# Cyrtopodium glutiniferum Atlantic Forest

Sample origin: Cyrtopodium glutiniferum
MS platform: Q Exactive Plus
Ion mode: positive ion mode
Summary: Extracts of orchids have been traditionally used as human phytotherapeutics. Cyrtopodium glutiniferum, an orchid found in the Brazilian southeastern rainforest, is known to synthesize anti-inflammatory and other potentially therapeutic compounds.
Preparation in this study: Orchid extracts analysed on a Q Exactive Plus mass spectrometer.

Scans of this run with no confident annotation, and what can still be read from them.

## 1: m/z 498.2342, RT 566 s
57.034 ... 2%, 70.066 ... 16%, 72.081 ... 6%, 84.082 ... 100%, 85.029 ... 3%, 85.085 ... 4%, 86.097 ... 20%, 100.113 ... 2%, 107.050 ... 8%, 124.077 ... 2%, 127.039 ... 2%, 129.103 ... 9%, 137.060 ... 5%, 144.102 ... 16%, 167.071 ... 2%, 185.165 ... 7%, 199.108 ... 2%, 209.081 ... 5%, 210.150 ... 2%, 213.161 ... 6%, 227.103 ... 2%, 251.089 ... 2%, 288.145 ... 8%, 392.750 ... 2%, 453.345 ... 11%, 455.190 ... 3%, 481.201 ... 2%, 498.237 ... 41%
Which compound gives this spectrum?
Fragments with one fitting formula: 144.102 C7H14NO2+, 129.103 C6H13N2O+, 107.050 C7H7O+, 86.097 C5H12N+, 84.082 C5H10N+, 72.081 C4H10N+. No formula scored well. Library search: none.

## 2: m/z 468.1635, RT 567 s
70.066 ... 5% C4H8N+, 81.034 ... 7% C5H5O+, 81.071 ... 13% C6H9+, 84.081 ... 6% C5H10N+, 85.029 ... 14% C4H5O2+, 95.087 ... 10% C7H11+, 97.029 ... 6% C5H5O2+, 99.045 ... 6% C5H7O2+, 105.070 ... 7% C8H9+, 107.050 ... 20% C7H7O+, 107.086 ... 6% C8H11+, 109.029 ... 17% C6H5O2+, 109.065 ... 6% C7H9O+, 111.081 ... 5% C7H11O+, 121.065 ... 22% C8H9O+, 127.040 ... 15% C6H7O3+, 137.060 ... 19% C8H9O2+, 147.117 ... 5% C11H15+, 181.086 ... 7% C10H13O3+, 185.117 ... 11% C10H17O3+, 193.124 ... 6% C12H17O2+, 217.122 ... 23%, 235.134 ... 21% C14H19O3+, 253.144 ... 52% C14H21O4+, 271.155 ... 17% C14H23O5+, 289.166 ... 35%, 318.100 ... 5%, 468.164 ... 100% precursor
What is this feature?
Likely formula C23H27NO8 ([M+Na]+, ion C23H27NNaO8+). This ion alone may not settle the call. Confidence 0.88.

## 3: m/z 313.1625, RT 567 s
73.029 ... 1%, 91.055 ... 1%, 95.086 ... 1%, 107.050 ... 1%, 131.050 ... 1%, 137.060 ... 1%, 140.072 ... 1%, 145.029 ... 1%, 151.039 ... 1%, 177.055 ... 2%, 295.119 ... 1%, 295.153 ... 48% C14H24NaO5+, 296.157 ... 9%, 313.163 ... 100% precursor
Best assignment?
Tentative composition C14H26NaO6+. Confidence 0.89.

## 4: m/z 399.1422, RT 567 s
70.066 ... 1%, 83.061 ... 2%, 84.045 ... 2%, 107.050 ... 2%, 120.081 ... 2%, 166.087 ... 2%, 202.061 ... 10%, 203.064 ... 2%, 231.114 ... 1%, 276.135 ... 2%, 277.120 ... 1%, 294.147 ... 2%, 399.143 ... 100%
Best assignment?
Fragments with one fitting formula: 120.081 C8H10N+, 107.050 C7H7O+, 84.045 C4H6NO+, 83.061 C4H7N2+, 70.066 C4H8N+. No formula scored well. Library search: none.

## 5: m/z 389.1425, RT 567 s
55.019 ... 1%, 69.034 ... 5% C4H5O+, 71.050 ... 2% C4H7O+, 73.029 ... 2% C3H5O2+, 81.034 ... 5% C5H5O+, 85.029 ... 25% C4H5O2+, 87.008 ... 6% C3H3O3+, 97.029 ... 10% C5H5O2+, 99.045 ... 5% C5H7O2+, 105.019 ... 12% C3H5O4+, 109.029 ... 8% C6H5O2+, 127.040 ... 23% C6H7O3+, 129.019 ... 1%, 141.091 ... 2%, 145.050 ... 15% C6H9O4+, 149.060 ... 2% C9H9O2+, 159.029 ... 7% C6H7O5+, 167.070 ... 1%, 189.040 ... 2% C7H9O6+, 213.040 ... 1%, 231.051 ... 8% C9H11O7+, 233.081 ... 1%, 248.077 ... 1%, 249.061 ... 2% C9H13O8+, 303.142 ... 8% C12H24NaO7+, 345.153 ... 24% C14H26NaO8+, 346.157 ... 4%, 389.142 ... 100% precursor
Annotation?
Tentative composition C15H26NaO10+. Confidence 0.68.

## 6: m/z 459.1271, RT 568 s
70.066 ... 1%, 84.081 ... 1%, 85.029 ... 1% C4H5O2+, 89.060 ... 1% C4H9O2+, 107.050 ... 1% C7H7O+, 131.049 ... 1% C9H7O+, 137.060 ... 1% C8H9O2+, 167.071 ... 1% C9H11O3+, 173.060 ... 1% C11H9O2+, 177.053 ... 1% C8H10NaO3+, 201.055 ... 15% C12H9O3+, 202.058 ... 2%, 203.053 ... 1% C6H12NaO6+, 213.055 ... 1% C13H9O3+, 231.066 ... 2% C13H11O4+, 297.167 ... 1%, 305.063 ... 1%, 459.126 ... 100% precursor
Which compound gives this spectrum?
Tentative composition C21H24NaO10+. Confidence 0.54.

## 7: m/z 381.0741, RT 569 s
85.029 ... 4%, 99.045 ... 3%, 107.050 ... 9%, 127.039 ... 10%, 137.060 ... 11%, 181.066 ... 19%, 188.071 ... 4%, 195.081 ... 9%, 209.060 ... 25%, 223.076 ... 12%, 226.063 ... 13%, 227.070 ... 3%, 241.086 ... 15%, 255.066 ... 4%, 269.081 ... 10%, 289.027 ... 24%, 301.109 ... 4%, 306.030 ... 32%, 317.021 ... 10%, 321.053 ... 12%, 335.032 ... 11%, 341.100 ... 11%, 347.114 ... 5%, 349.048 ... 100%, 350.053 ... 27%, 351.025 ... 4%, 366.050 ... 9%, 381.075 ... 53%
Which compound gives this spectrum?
Precursor loses CH4O to 349.048. Fragments with one fitting formula: 137.060 C8H9O2+, 127.039 C6H7O3+, 107.050 C7H7O+. No formula scored well. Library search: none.

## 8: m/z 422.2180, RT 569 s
60.045 ... 2%, 70.066 ... 22%, 85.029 ... 4% C4H5O2+, 86.097 ... 12%, 91.055 ... 2%, 98.985 ... 2%, 107.050 ... 58% C7H7O+, 108.053 ... 5%, 116.071 ... 100%, 117.074 ... 5%, 119.050 ... 5% C8H7O+, 121.065 ... 4% C8H9O+, 123.045 ... 3%, 127.039 ... 5% C6H7O3+, 131.050 ... 7% C9H7O+, 137.060 ... 13% C8H9O2+, 161.060 ... 7% C10H9O2+, 167.072 ... 3%, 173.129 ... 33%, 201.124 ... 12%, 207.139 ... 5% C13H19O2+, 225.150 ... 2%, 299.052 ... 2%, 310.174 ... 2%, 316.188 ... 16%, 317.191 ... 2%, 363.146 ... 5% C19H23O7+, 381.073 ... 5%
Best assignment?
Tentative composition C22H32NO7+. A better scan would help confirm this. Confidence 0.77.

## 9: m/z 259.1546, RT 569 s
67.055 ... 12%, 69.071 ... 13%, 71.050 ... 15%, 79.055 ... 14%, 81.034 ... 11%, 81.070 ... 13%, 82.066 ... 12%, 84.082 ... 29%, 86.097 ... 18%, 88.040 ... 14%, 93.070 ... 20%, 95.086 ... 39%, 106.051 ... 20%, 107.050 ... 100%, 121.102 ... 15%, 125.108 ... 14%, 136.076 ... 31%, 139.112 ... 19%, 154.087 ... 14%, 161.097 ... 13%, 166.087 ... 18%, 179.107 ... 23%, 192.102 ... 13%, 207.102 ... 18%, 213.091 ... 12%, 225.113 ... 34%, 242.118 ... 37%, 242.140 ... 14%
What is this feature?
Fragments with one fitting formula: 139.112 C9H15O+, 136.076 C8H10NO+, 125.108 C7H13N2+, 121.102 C9H13+, 95.086 C7H11+, 93.070 C7H9+, 86.097 C5H12N+, 84.082 C5H10N+, 82.066 C5H8N+, 81.070 C6H9+, 81.034 C5H5O+, 79.055 C6H7+, 71.050 C4H7O+, 69.071 C5H9+, 67.055 C5H7+. No formula scored well. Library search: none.

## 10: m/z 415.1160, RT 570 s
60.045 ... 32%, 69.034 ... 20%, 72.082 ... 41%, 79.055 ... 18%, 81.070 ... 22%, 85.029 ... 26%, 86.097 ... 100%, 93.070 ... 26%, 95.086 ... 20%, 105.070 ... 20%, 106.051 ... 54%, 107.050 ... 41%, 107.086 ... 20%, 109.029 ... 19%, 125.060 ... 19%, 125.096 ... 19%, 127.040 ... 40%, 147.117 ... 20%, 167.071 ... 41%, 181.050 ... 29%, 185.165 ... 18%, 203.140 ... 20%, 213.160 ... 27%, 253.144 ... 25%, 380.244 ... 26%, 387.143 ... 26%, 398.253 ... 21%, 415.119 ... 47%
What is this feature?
Fragments with one fitting formula: 167.071 C9H11O3+, 127.040 C6H7O3+, 125.096 C8H13O+, 125.060 C7H9O2+, 109.029 C6H5O2+, 107.086 C8H11+, 107.050 C7H7O+, 106.051 C3H8NO3+, 105.070 C8H9+, 95.086 C7H11+, 93.070 C7H9+, 86.097 C5H12N+, 85.029 C4H5O2+, 81.070 C6H9+, 79.055 C6H7+, 72.082 C4H10N+, 69.034 C4H5O+. No formula scored well. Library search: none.

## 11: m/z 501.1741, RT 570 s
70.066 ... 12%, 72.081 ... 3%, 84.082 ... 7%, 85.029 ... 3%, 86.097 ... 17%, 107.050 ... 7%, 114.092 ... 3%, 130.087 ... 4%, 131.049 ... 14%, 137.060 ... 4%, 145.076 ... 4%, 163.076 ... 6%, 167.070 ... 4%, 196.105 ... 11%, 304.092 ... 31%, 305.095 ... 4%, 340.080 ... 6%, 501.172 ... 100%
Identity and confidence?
Fragments with one fitting formula: 130.087 C6H12NO2+, 114.092 C6H12NO+, 107.050 C7H7O+, 86.097 C5H12N+, 85.029 C4H5O2+, 84.082 C5H10N+, 72.081 C4H10N+. No formula scored well. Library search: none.

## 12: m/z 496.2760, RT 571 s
93.070 ... 3%, 95.086 ... 9% C7H11+, 105.070 ... 2%, 107.086 ... 2%, 109.065 ... 2%, 121.066 ... 10% C8H9O+, 137.060 ... 2%, 139.075 ... 3%, 147.117 ... 7% C11H15+, 159.066 ... 3%, 171.118 ... 3%, 175.112 ... 3%, 189.128 ... 3%, 193.123 ... 7% C12H17O2+, 199.112 ... 6% C14H15O+, 211.134 ... 6% C12H19O3+, 217.123 ... 17% C14H17O2+, 229.144 ... 3%, 235.133 ... 19% C14H19O3+, 253.144 ... 58% C14H21O4+, 254.149 ... 10%, 271.155 ... 36% C14H23O5+, 289.165 ... 100% C14H25O6+, 290.169 ... 16%, 347.097 ... 2%, 411.198 ... 8%, 453.213 ... 20%, 496.277 ... 53% precursor
What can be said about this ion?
Likely formula C22H38O11 ([M+NH4]+, ion C22H42NO11+). Confidence 0.77.

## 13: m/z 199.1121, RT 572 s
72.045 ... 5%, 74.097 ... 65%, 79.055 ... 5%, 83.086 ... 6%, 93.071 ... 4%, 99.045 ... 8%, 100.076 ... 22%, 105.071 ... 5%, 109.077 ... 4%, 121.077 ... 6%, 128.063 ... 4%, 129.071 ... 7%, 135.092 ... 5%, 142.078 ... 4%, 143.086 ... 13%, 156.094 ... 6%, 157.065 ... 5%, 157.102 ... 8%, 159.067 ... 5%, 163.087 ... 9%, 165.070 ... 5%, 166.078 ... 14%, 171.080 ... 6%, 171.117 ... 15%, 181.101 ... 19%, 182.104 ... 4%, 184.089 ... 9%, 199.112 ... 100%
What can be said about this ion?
Composition C14H15O+; not identified further. This ion alone may not settle the call.

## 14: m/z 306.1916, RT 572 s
70.066 ... 12%, 71.086 ... 40% C5H11+, 79.055 ... 12% C6H7+, 81.071 ... 44% C6H9+, 85.029 ... 40% C4H5O2+, 93.071 ... 21% C7H9+, 95.086 ... 26% C7H11+, 99.045 ... 40% C5H7O2+, 102.092 ... 73%, 103.039 ... 32% C4H7O3+, 105.070 ... 20% C8H9+, 107.049 ... 21% C7H7O+, 109.065 ... 25% C7H9O+, 121.065 ... 52% C8H9O+, 123.117 ... 30% C9H15+, 127.039 ... 37% C6H7O3+, 149.024 ... 49% C8H5O3+, 164.071 ... 22% C9H10NO2+, 165.074 ... 21%, 217.123 ... 24% C14H17O2+, 219.175 ... 100%, 220.178 ... 18%, 230.139 ... 28% C11H20NO4+, 235.133 ... 38% C14H19O3+, 253.144 ... 36% C14H21O4+, 261.102 ... 43%, 289.180 ... 25%, 292.073 ... 20%
Which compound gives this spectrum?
Tentative composition C14H28NO6+. This ion alone may not settle the call. Confidence 0.71.

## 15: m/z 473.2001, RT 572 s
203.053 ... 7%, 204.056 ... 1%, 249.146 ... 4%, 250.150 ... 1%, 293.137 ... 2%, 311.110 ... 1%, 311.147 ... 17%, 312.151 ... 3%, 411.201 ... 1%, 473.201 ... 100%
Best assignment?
Likely formula C20H34O11 ([M+Na]+, ion C20H34NaO11+).

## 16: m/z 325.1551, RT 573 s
85.029 ... 6% C4H5O2+, 88.040 ... 7% C3H6NO2+, 107.050 ... 42% C7H7O+, 108.053 ... 3%, 130.066 ... 100% C9H8N+, 131.069 ... 10%, 132.081 ... 13% C9H10N+, 137.060 ... 5% C8H9O2+, 144.081 ... 5% C10H10N+, 146.061 ... 5% C9H8NO+, 188.071 ... 14% C11H10NO2+, 200.071 ... 4% C12H10NO2+, 201.056 ... 6% C12H9O3+, 206.097 ... 5% C15H12N+, 219.113 ... 12% C12H15N2O2+, 233.060 ... 4%, 234.092 ... 26% C16H12NO+, 235.096 ... 4%, 238.123 ... 9% C16H16NO+, 248.108 ... 5% C17H14NO+, 250.063 ... 3%, 265.087 ... 5% C17H13O3+, 292.073 ... 4%, 293.082 ... 6%, 294.113 ... 50% C18H16NO3+, 295.116 ... 10%, 307.097 ... 8%, 325.155 ... 43% precursor
Identity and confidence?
Likely formula C19H20N2O3 ([M+H]+, ion C19H21N2O3+). Confidence 0.82.

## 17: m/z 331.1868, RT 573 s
81.070 ... 10% C6H9+, 83.061 ... 9% C4H7N2+, 84.045 ... 40% C4H6NO+, 85.029 ... 8% C4H5O2+, 86.097 ... 6% C5H12N+, 95.050 ... 9% C6H7O+, 98.985 ... 71%, 102.055 ... 7% C4H8NO2+, 105.071 ... 8% C8H9+, 107.050 ... 100% C7H7O+, 107.086 ... 8% C8H11+, 108.053 ... 9%, 110.061 ... 8% C6H8NO+, 121.065 ... 7% C8H9O+, 121.102 ... 17% C9H13+, 127.040 ... 6% C6H7O3+, 129.066 ... 32% C5H9N2O2+, 130.051 ... 49% C5H8NO3+, 135.081 ... 24% C9H11O+, 137.060 ... 28% C8H9O2+, 139.112 ... 16% C9H15O+, 140.034 ... 7% C6H6NO3+, 147.077 ... 23% C5H11N2O3+, 151.039 ... 24% C8H7O3+, 184.134 ... 30% C10H18NO2+, 188.108 ... 27% C12H14NO+, 295.165 ... 10%, 313.176 ... 11%
Which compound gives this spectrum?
Likely formula C15H26N2O6 ([M+H]+, ion C15H27N2O6+). Class: Carboxylic acids and derivatives. A better scan would help confirm this. Confidence 0.88.
Possible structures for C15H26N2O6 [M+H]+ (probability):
- 0.10 NC(=O)CCC(NC(=O)CCCCCCCCC(=O)O)C(=O)O (in silico)
- 0.90 other

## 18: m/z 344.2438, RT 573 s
57.071 ... 3% C4H9+, 72.082 ... 4% C4H10N+, 81.071 ... 4% C6H9+, 84.082 ... 9% C5H10N+, 85.066 ... 10% C5H9O+, 86.097 ... 6% C5H12N+, 89.060 ... 4%, 101.024 ... 19% C4H5O3+, 102.092 ... 6% C5H12NO+, 107.050 ... 5% C7H7O+, 123.045 ... 3% C7H7O2+, 123.117 ... 3% C9H15+, 133.087 ... 3%, 135.045 ... 8% C8H7O2+, 137.060 ... 3% C8H9O2+, 145.050 ... 23% C6H9O4+, 167.071 ... 3% C9H11O3+, 187.097 ... 5% C9H15O4+, 195.065 ... 3%, 202.108 ... 6% C9H16NO4+, 204.124 ... 10% C9H18NO4+, 213.160 ... 3%, 244.155 ... 54% C12H22NO4+, 245.158 ... 8%, 299.092 ... 6%, 327.089 ... 4%, 327.201 ... 4%, 344.244 ... 100% precursor
Best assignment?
Likely formula C18H33NO5 ([M+H]+, ion C18H34NO5+). Confidence 0.81.

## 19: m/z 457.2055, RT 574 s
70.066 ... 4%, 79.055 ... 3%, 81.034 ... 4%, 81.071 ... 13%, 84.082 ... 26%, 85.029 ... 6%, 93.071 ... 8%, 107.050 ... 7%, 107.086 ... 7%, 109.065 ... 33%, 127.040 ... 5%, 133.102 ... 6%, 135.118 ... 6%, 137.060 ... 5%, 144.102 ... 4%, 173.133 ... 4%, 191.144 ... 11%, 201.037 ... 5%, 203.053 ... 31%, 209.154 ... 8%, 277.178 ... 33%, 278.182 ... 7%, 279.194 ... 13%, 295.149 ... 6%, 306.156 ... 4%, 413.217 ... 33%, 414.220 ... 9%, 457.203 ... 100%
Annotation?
Precursor loses CO2 to 413.217. Fragments with one fitting formula: 135.118 C10H15+, 133.102 C10H13+, 127.040 C6H7O3+, 109.065 C7H9O+, 107.086 C8H11+, 107.050 C7H7O+, 93.071 C7H9+, 85.029 C4H5O2+, 84.082 C5H10N+, 81.071 C6H9+, 81.034 C5H5O+, 79.055 C6H7+, 70.066 C4H8N+. No formula scored well. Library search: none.
